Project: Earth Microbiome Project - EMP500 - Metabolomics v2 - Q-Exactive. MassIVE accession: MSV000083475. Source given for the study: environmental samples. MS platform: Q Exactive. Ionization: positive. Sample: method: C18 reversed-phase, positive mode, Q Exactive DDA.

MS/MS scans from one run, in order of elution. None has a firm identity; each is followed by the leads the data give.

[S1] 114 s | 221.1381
major (>25%): 89.0597 [C4H9O2+] | moderate (5-25%): 58.0656 / 90.9767 / 102.0913 / 123.1166 [C9H15+ loss of CH6O5] / 133.0859 [C6H13O3+ loss of C4H8O2] | minor (<5%): 81.0698 / 87.0435 / 113.1201 / 163.0743
Annotation: Likely formula C10H20O5 ([M+H]+, ion C10H21O5+). Class: Organooxygen compounds.
Structure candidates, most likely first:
15-Crown-5, C1COCCOCCOCCOCCO1 as [M+H]+: 0.46
pentaethylene glycol, OCCOCCOCCOCCOCCO as [M+H-H2O]+: 0.20
1,2,5,8,11-pentaoxacyclopentadecane, C1CCOOCCOCCOCCOC1 as [M+H]+: 0.05
something else: 0.29

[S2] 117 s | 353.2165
major (>25%): 89.0597 [C4H9O2+] / 133.0858 [C6H13O3+] | moderate (5-25%): 87.0441 [C4H7O2+] | minor (<5%): 73.0650 [C4H9O+] / 90.0629 / 107.0702 / 117.0908 / 131.0703 / 177.1119
Annotation: The ion is C16H33O8+.
Structure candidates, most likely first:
Octaethylene glycol, OCCOCCOCCOCCOCCOCCOCCOCCO as [M+H-H2O]+: 0.40
1,4,7,10,13,16,19,22-octaoxacyclotetracosane, C1COCCOCCOCCOCCOCCOCCOCCO1 as [M+H]+: 0.39
something else: 0.21

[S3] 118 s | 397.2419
major (>25%): 87.0441 [C4H7O2+] / 89.0597 [C4H9O2+] / 133.0858 [C6H13O3+] | minor (<5%): 73.0650 [C4H9O+] / 117.0909 / 131.0700 / 177.1119
Annotation: Ion formula probably C18H37O9+.
Structure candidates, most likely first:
Nonaethylene glycol, OCCOCCOCCOCCOCCOCCOCCOCCOCCO as [M+H-H2O]+: 0.29
C=COCCOCCOCCOCCOCCOCCOCCOCCO as [M+H]+: 0.23
1,4,7,10,13,16,19,22,25-nonaoxacycloheptacosane, C1COCCOCCOCCOCCOCCOCCOCCOCCO1 as [M+H]+: 0.11
CCOCCOCCOCCOCCOCCOCCOCCC(=O)OC as [M+H]+: 0.06
something else: 0.31

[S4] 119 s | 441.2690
major (>25%): 87.0441 [C4H7O2+] / 89.0597 [C4H9O2+] / 133.0858 [C6H13O3+] | moderate (5-25%): 73.0650 [C4H9O+] | minor (<5%): 107.0703 / 117.0910 / 131.0703 [C6H11O3+] / 175.0963 / 177.1121 [C8H17O4+]
Annotation: The ion is C20H41O10+. Class: Organooxygen compounds.
Structure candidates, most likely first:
decaethylene glycol, OCCOCCOCCOCCOCCOCCOCCOCCOCCOCCO as [M+H-H2O]+: 0.20
CCOCCOCCOCCOCCOCCOCCOCCOCCC(=O)OC as [M+H]+: 0.10
C=COCCOCCOCCOCCOCCOCCOCCOCCOCCO as [M+H]+ (in silico): 0.07
1,4,7,10,13,16,19,22,25,28-decaoxacyclotriacontane, C1COCCOCCOCCOCCOCCOCCOCCOCCOCCO1 as [M+H]+: 0.05
something else: 0.58

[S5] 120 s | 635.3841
major (>25%): 89.0598 [C4H9O2+ from *CCOCCO] / 133.0859 [C6H13O3+ from *CCOCCOCCO] | moderate (5-25%): 87.0441 [C4H7O2+] / 177.1121 [C8H17O4+ from *CCOCCOCCOCCO] | minor (<5%): 73.0651 / 131.0702 / 175.0964
Annotation: Likely HO-PEG14-OH, OCCOCCOCCOCCOCCOCCOCCOCCOCCOCCOCCOCCOCCOCCO (C28H58O15, [M+H]+). Class: Organooxygen compounds.
Structure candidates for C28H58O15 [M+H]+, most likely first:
HO-PEG14-OH, OCCOCCOCCOCCOCCOCCOCCOCCOCCOCCOCCOCCOCCOCCO: 0.83
something else: 0.17

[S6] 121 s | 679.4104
major (>25%): 89.0597 [C4H9O2+ from *CCOCCO] / 133.0859 [C6H13O3+ from *CCOCCOCCO] | moderate (5-25%): 87.0441 [C4H7O2+] / 177.1120 [C8H17O4+ from *CCOCCOCCOCCO] | minor (<5%): 73.0651 / 131.0703 / 175.0965
Annotation: Likely HO-PEG15-OH, OCCOCCOCCOCCOCCOCCOCCOCCOCCOCCOCCOCCOCCOCCOCCO (C30H62O16, [M+H]+). Class: Organooxygen compounds.
Structure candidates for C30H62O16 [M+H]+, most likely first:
HO-PEG15-OH, OCCOCCOCCOCCOCCOCCOCCOCCOCCOCCOCCOCCOCCOCCOCCO: 0.86
something else: 0.14

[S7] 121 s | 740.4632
major (>25%): 89.0597 [C4H9O2+ from *CCOCCO] / 133.0858 [C6H13O3+ from *CCOCCOCCO] | moderate (5-25%): 87.0441 [C4H7O2+] / 177.1120 [C8H17O4+ from *CCOCCOCCOCCO] | minor (<5%): 73.0651 / 90.0630 / 131.0703 [C6H11O3+] / 175.0965
Annotation: Likely HO-PEG16-OH, OCCOCCOCCOCCOCCOCCOCCOCCOCCOCCOCCOCCOCCOCCOCCOCCO (C32H66O17, [M+NH4]+). Class: Organooxygen compounds.
Structure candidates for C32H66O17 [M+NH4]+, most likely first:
HO-PEG16-OH, OCCOCCOCCOCCOCCOCCOCCOCCOCCOCCOCCOCCOCCOCCOCCOCCO: 0.84
something else: 0.16

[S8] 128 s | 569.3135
major (>25%): 569.3142 [C24H50NaO13+ precursor] | moderate (5-25%): 89.0597 [C4H9O2+] | minor (<5%): 73.0240 / 73.0285 [C3H5O2+] / 87.0439 [C4H7O2+] / 97.0849 / 102.0675 / 133.0858 [C6H13O3+] / 377.3561
Annotation: Tentatively dodecaethylene glycol, OCCOCCOCCOCCOCCOCCOCCOCCOCCOCCOCCOCCO (C24H50O13, [M+Na]+).
Structure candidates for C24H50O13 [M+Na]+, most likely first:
dodecaethylene glycol, OCCOCCOCCOCCOCCOCCOCCOCCOCCOCCOCCOCCO: 0.66
something else: 0.34

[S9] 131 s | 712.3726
major (>25%): 89.0597 [C4H9O2+] / 133.0857 [C6H13O3+] / 193.0494 [C10H9O4+] | moderate (5-25%): 87.0438 [C4H7O2+] / 184.0728 / 194.0511 / 237.0761 [C12H13O5+] | minor (<5%): 91.0546 / 149.0598 / 177.1127
Annotation: Likely formula C32H54O16 ([M+NH4]+, ion C32H58NO16+).

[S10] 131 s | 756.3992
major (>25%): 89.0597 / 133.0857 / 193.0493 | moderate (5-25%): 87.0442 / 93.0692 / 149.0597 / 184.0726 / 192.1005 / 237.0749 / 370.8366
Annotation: By mass alone: 133.0857 C6H13O3+, 89.0597 C4H9O2+, 87.0442 C4H7O2+. Commonly read as 133.0857 (polyethylene glycol unit), 89.0597 (polyethylene glycol unit), though other structures fit.

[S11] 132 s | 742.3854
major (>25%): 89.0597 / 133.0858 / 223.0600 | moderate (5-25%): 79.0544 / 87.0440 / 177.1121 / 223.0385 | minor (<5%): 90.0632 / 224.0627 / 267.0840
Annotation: By mass alone: 133.0858 C6H13O3+, 89.0597 C4H9O2+, 87.0440 C4H7O2+, 79.0544 C6H7+. Commonly read as 133.0858 (polyethylene glycol unit), 89.0597 (polyethylene glycol unit), though other structures fit.

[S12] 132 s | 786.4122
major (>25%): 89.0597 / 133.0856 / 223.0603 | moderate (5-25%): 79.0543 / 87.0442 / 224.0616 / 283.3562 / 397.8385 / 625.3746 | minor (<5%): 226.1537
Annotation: By mass alone: 133.0856 C6H13O3+, 89.0597 C4H9O2+, 87.0442 C4H7O2+, 79.0543 C6H7+. Commonly read as 133.0856 (polyethylene glycol unit), 89.0597 (polyethylene glycol unit), though other structures fit.

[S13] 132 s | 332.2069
major (>25%): 56.0500 [C3H6N+] / 118.0861 [C5H12NO2+] / 124.1120 [C8H14N+] / 181.1217 [C11H17O2+] / 332.2076 [C16H30NO6+ precursor] | moderate (5-25%): 81.0699 [C6H9+] / 83.9454 / 99.0669 / 123.1167 [C9H15+] / 256.1538 [C13H22NO4+ loss of C3H8O2]
Annotation: Likely formula C16H29NO6 ([M+H]+, ion C16H30NO6+).

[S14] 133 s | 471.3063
major (>25%): 102.0913 [C5H12NO+] | moderate (5-25%): 81.0700 [C6H9+] / 89.0596 / 123.1167 [C9H15+] / 471.3060 [C24H43N2O7+ precursor] | minor (<5%): 62.0604 [C2H8NO+] / 84.0809 [C5H10N+] / 128.1066 / 184.1695
Annotation: Ion formula probably C24H43N2O7+.

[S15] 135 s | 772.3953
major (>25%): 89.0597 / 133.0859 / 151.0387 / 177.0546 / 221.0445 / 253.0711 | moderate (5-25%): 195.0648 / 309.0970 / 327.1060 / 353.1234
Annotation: By mass alone: 133.0859 C6H13O3+, 89.0597 C4H9O2+. Commonly read as 133.0859 (polyethylene glycol unit), 89.0597 (polyethylene glycol unit), though other structures fit.

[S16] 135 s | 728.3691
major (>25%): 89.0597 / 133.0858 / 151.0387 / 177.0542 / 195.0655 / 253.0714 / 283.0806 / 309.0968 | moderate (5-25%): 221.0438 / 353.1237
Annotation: By mass alone: 133.0858 C6H13O3+, 89.0597 C4H9O2+. Commonly read as 133.0858 (polyethylene glycol unit), 89.0597 (polyethylene glycol unit), though other structures fit.

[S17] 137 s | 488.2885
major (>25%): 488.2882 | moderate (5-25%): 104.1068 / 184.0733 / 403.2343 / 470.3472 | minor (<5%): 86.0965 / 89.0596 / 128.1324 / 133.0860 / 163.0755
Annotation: By mass alone: 133.0860 C6H13O3+, 104.1068 C5H14NO+, 89.0596 C4H9O2+, 86.0965 C5H12N+. Commonly read as 133.0860 (polyethylene glycol unit), 104.1068 (choline), 89.0596 (polyethylene glycol unit), though other structures fit.

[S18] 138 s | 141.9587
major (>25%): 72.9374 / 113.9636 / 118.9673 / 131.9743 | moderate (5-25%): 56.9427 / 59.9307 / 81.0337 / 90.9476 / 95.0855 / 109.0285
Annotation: Likely inorganic or metal-containing ion.

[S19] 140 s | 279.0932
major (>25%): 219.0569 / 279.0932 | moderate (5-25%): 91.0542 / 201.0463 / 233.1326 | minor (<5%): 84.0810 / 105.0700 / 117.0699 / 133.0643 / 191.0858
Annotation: Ion formula probably C18H16OP+.

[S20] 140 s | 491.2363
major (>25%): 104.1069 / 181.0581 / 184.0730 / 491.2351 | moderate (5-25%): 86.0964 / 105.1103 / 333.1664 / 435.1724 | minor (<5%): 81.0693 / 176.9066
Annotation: By mass alone: 104.1069 C5H14NO+, 86.0964 C5H12N+, 81.0693 C6H9+. Commonly read as 104.1069 (choline), though other structures fit. Formula candidates: C23H36N2NaO8+ 0.41.

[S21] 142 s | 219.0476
major (>25%): 95.0491 [C6H7O+] / 141.0004 [C6H5O2S+ from *S(=O)(=O)c1ccccc1] / 219.0476 [C12H11O2S+ precursor] | moderate (5-25%): 53.0391 [C4H5+] / 57.0705 / 77.0386 [C6H5+ phenyl] / 105.0447 / 163.0393 | minor (<5%): 109.0648 / 163.0754
Annotation: Likely Diphenylsulfone, O=S(=O)(c1ccccc1)c1ccccc1 (C12H10O2S, [M+H]+). Class: Benzene and substituted derivatives.
Structure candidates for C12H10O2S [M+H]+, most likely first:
Diphenylsulfone, O=S(=O)(c1ccccc1)c1ccccc1: 0.89
something else: 0.11

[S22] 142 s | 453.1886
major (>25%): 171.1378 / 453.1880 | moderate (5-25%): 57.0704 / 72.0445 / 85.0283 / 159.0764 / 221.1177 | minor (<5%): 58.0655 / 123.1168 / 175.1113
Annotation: By mass alone: 171.1378 C10H19O2+, 159.0764 C6H11N2O3+, 85.0283 C4H5O2+, 72.0445 C3H6NO+, 57.0704 C4H9+. Formula candidates: C18H33N2O9S+ 0.09.

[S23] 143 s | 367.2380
major (>25%): 98.0600 [C5H8NO+] / 126.0912 [C7H12NO+] / 282.1850 [C19H24NO+ loss of C4H7NO] | moderate (5-25%): 84.0444 [C4H6NO+] / 119.0857 [C9H11+] / 138.0912 [C8H12NO+] / 145.1010 [C11H13+] / 150.0914 [C9H12NO+] / 197.1320 [C15H17+] / 199.1481 [C15H19+]
Annotation: Ion formula probably C23H31N2O2+.

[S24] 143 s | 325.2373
major (>25%): 79.0544 [C6H7+] / 81.0700 [C6H9+] / 93.0698 [C7H9+] / 95.0855 [C7H11+] / 107.0855 [C8H11+] / 121.1011 [C9H13+] / 135.1167 [C10H15+] / 149.1323 [C11H17+] / 215.1793 [C16H23+] / 233.1899 [C16H25O+ loss of C3H8O3]
Annotation: Probably MG 16:3, C19H32O4, as [M+H]+.

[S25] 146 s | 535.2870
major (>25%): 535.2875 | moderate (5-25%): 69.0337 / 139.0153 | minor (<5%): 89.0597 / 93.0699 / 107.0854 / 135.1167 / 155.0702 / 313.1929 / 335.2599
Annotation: By mass alone: 155.0702 C8H11O3+, 135.1167 C10H15+, 107.0854 C8H11+, 93.0699 C7H9+, 89.0597 C4H9O2+, 69.0337 C4H5O+. Commonly read as 89.0597 (polyethylene glycol unit), though other structures fit.

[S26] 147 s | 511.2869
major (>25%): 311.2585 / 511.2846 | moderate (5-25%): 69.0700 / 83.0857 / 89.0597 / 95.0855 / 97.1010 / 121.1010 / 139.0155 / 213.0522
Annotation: By mass alone: 121.1010 C9H13+, 97.1010 C7H13+, 95.0855 C7H11+, 89.0597 C4H9O2+, 83.0857 C6H11+, 69.0700 C5H9+. Commonly read as 89.0597 (polyethylene glycol unit), though other structures fit. Formula candidates: C25H44NaO9+ 0.23.

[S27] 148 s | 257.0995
major (>25%): 240.0966 [C16H16S+•] / 257.0992 [C16H17OS+ precursor] | moderate (5-25%): 211.0577 [C14H11S+ loss of C2H6O] / 225.0728 [C15H13S+ loss of CH4O] / 241.1001
Annotation: Likely formula C16H16OS ([M+H]+, ion C16H17OS+).
Structure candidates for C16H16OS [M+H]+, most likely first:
3-ethyl-8-methyl-6H-benzo[c]thiochromene 5-oxide, CCc1ccc2c(c1)S(=O)Cc1cc(C)ccc1-2: 0.04
2,9,9-trimethylthioxanthene 10-oxide, Cc1ccc2c(c1)C(C)(C)c1ccccc1S2=O: 0.03
CCc1ccc2c(c1)S(=O)c1cc(CC)ccc1-2 (in silico): 0.03
something else: 0.90

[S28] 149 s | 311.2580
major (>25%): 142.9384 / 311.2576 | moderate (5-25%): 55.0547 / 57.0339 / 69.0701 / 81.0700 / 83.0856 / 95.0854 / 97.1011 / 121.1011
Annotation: The ion is C19H35O3+. May be an in-source fragment.

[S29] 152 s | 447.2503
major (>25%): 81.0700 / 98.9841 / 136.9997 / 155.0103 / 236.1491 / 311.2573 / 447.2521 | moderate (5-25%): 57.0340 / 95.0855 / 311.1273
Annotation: By mass alone: 95.0855 C7H11+, 81.0700 C6H9+, 57.0340 C3H5O+.

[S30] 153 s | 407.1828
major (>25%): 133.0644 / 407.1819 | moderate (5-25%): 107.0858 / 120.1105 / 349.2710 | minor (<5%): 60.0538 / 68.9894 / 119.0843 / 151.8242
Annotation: By mass alone: 107.0858 C8H11+. Formula candidates: C18H32O8P+ 0.22.
